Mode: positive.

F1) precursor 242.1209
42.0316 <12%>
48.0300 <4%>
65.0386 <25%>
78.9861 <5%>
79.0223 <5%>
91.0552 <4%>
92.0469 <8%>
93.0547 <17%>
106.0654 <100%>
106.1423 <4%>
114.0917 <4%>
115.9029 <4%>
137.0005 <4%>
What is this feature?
No confident formula. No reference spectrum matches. It comes off at 0.1 min.

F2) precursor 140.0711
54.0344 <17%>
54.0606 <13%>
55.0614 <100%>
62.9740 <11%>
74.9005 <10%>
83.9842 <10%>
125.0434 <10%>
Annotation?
Ion formula probably C7H10NO2+. Some main peaks are unassigned, so the spectrum may be mixed. It comes off at 0.4 min.

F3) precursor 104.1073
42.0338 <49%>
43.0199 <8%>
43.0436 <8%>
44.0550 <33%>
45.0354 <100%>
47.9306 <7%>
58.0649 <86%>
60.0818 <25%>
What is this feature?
Mass differences fit C2H6O to 58.0649. Main product ions: 58.0649 C3H8N+, 42.0338 C2H4N+. Composition C5H14NO+; not identified further. Estimated probability 1.00. It comes off at 0.5 min.

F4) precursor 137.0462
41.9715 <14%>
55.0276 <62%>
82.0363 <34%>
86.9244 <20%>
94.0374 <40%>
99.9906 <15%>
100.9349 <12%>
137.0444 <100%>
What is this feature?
Likely formula C5H4N4O ([M+H]+, ion C5H5N4O+). Some main peaks are unassigned, so the spectrum may be mixed. It comes off at 0.5 min.

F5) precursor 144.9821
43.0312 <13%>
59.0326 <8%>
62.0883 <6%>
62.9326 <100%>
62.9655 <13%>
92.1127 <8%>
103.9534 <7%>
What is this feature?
Reads as inorganic or metal-containing ion. Estimated probability 0.80. It comes off at 0.6 min.

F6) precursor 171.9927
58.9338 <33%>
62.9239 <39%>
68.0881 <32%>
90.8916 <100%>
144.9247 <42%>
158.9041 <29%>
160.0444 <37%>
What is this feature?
Reads as inorganic or metal-containing ion. Estimated probability 0.65. It comes off at 0.7 min.

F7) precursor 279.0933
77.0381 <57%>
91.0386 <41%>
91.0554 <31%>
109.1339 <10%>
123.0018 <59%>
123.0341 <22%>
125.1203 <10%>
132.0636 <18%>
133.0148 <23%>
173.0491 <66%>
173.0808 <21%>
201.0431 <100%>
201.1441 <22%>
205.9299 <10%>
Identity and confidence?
No confident formula. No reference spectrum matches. It comes off at 0.7 min.

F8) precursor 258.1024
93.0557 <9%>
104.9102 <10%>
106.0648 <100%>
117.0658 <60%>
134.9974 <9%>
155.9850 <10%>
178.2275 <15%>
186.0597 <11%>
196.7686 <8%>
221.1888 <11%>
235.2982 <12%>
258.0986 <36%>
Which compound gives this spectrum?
No confident formula. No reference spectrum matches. It comes off at 0.8 min.

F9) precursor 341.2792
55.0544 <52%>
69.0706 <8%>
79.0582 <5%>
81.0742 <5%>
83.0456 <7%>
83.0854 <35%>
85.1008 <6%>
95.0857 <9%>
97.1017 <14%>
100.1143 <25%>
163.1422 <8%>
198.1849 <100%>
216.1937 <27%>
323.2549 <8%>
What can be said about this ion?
Assigned ions: 198.1849 C12H24NO+, 83.0854 C6H11+, 55.0544 C4H7+. Likely formula C19H36N2O3 ([M+H]+, ion C19H37N2O3+). Likely class: Fatty Acyls. Estimated probability 0.89. It comes off at 0.9 min.
Chance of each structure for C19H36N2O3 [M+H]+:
  CUDA (internal standard), O=C(O)CCCCCCCCCCCNC(=O)NC1CCCCC1, p=30%
  something else, p=70%

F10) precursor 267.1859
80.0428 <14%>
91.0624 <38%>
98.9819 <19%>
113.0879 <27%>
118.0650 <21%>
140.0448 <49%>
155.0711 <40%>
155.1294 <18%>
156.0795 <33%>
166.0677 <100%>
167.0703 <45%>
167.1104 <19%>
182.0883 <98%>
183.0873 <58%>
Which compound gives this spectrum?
No confident formula. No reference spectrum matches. It comes off at 1.1 min.

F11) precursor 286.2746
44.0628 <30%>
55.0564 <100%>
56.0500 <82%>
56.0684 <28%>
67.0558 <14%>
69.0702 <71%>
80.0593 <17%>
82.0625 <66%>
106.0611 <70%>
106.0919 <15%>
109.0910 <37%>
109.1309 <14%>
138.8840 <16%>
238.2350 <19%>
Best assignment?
Assigned ions: 69.0702 C5H9+, 56.0500 C3H6N+. Ion formula probably C17H36NO2+. Some main peaks are unassigned, so the spectrum may be mixed. It comes off at 1.2 min.

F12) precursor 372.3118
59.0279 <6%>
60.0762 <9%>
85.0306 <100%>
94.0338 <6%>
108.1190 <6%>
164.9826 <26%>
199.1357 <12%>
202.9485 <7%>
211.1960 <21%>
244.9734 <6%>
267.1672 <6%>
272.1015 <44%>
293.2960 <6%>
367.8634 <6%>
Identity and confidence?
Ion formula probably C21H42NO4+. Some main peaks are unassigned, so the spectrum may be mixed. It comes off at 1.2 min.

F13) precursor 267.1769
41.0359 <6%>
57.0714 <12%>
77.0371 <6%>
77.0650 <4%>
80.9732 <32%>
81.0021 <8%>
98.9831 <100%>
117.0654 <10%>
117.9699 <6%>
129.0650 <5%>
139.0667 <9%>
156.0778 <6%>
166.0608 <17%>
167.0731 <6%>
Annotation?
No confident formula. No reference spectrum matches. It comes off at 1.2 min.

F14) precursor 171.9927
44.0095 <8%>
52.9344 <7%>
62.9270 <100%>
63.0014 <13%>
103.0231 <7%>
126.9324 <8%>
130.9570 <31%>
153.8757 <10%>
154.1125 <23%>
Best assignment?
Reads as inorganic or metal-containing ion. Estimated probability 0.65. It comes off at 1.2 min.

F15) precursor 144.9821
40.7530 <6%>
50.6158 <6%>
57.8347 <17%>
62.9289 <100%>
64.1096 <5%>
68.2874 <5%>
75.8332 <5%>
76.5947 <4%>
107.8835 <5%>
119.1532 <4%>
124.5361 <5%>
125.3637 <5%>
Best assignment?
Ion formula probably C2H7ClO3P+. Some main peaks are unassigned, so the spectrum may be mixed. It comes off at 1.4 min.

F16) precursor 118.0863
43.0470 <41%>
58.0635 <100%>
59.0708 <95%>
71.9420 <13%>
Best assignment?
Ion formula probably C5H12NO2+. Some main peaks are unassigned, so the spectrum may be mixed. It comes off at 1.5 min.

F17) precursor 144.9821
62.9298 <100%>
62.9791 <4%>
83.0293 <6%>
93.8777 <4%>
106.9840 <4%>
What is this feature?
Ion formula probably C2H7ClO3P+. Some main peaks are unassigned, so the spectrum may be mixed. It comes off at 1.5 min.

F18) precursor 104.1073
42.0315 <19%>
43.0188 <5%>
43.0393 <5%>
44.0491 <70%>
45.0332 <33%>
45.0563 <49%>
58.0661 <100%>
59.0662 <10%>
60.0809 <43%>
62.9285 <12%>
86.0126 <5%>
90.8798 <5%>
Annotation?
Mass differences fit C2H6O to 58.0661, C3H9N to 45.0332. Composition C5H14NO+; not identified further. This scan alone may not settle the call. Estimated probability 0.95. It comes off at 1.6 min.

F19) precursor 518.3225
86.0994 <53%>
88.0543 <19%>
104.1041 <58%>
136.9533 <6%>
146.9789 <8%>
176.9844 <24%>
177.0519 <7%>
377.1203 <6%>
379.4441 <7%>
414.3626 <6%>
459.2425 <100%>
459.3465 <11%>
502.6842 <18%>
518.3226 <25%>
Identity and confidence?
Composition C24H50NNaO7P+; not identified further. Some main peaks are unassigned, so the spectrum may be mixed. It comes off at 1.6 min.

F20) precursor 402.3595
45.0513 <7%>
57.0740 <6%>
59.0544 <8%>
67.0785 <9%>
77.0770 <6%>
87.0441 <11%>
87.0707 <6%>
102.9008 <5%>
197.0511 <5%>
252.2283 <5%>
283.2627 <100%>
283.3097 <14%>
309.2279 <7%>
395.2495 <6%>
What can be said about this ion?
Tentative formulas, best first: C23H48NO4+ 0.09. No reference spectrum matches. It comes off at 1.9 min.

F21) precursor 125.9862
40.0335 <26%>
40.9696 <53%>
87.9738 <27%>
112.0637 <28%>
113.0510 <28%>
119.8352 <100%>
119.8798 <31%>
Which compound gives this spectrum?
Reads as inorganic or metal-containing ion. Estimated probability 0.65. It comes off at 1.9 min.

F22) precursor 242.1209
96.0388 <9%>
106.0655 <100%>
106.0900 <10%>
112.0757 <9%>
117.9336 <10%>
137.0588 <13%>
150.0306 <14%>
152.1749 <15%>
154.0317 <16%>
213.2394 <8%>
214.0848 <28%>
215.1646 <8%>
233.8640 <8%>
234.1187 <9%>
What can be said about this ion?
Tentative formulas, best first: C12H20NO2S+ 0.09. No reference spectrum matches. It comes off at 2.0 min.

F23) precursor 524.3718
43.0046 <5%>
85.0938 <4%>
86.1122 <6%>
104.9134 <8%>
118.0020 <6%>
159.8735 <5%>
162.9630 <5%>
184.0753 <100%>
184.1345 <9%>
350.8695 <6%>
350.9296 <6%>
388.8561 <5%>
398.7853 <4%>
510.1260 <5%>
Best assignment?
Ion formula probably C26H55NO7P+. Likely class: Glycerophospholipids. Estimated probability 0.66. It comes off at 2.2 min.

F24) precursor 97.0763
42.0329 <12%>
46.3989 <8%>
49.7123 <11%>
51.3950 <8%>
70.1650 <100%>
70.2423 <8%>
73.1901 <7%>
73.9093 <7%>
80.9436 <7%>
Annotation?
Ion formula probably C5H9N2+. Some main peaks are unassigned, so the spectrum may be mixed. It comes off at 2.2 min.

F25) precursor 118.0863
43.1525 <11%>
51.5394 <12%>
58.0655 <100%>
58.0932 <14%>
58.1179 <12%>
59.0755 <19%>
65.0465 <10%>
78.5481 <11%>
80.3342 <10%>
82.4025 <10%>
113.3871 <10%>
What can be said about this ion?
Mass differences fit C2H4O2 to 58.0655. Composition C5H12NO2+; not identified further. It comes off at 2.6 min.

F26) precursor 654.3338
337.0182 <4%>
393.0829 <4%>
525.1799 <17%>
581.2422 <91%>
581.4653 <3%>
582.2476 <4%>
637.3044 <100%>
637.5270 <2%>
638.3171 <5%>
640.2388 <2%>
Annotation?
Mass differences fit NH3 to 637.3044. Ion formula probably C33H54NO8P2+. This spectrum alone may not be enough to confirm it. Estimated probability 0.69. It comes off at 2.6 min.
Chance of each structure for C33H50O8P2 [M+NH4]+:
  CC(C)(C)c1ccc(OP2(=O)OCC3(CO2)COP(=O)(Oc2ccc(C(C)(C)C)cc2C(C)(C)C)OC3)c(C(C)(C)C)c1, p=34%
  something else, p=66%

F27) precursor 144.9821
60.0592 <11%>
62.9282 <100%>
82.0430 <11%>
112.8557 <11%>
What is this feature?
Ion formula probably C2H7ClO3P+. Some main peaks are unassigned, so the spectrum may be mixed. It comes off at 2.9 min.

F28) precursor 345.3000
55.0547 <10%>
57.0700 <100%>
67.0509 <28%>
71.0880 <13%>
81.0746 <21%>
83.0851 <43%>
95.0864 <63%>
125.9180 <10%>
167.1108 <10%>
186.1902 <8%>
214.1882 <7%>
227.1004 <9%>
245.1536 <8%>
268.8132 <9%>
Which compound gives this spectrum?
No confident formula. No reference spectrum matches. It comes off at 3.1 min.

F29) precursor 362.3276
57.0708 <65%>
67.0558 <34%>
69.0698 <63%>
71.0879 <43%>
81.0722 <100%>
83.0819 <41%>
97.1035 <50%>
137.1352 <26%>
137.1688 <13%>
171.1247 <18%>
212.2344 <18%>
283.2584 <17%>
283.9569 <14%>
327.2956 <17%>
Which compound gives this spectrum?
Ion formula probably C20H44NO4+. Some main peaks are unassigned, so the spectrum may be mixed. It comes off at 3.1 min.

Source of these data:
Run type: pooled QC
Method: Q-TOF LC-MS/MS positive mode
Data set: Metabolomics Workbench ST000331 - GNPS - Effects of Zinc on GI tract metabolites (Part 2: Prostate)
MassIVE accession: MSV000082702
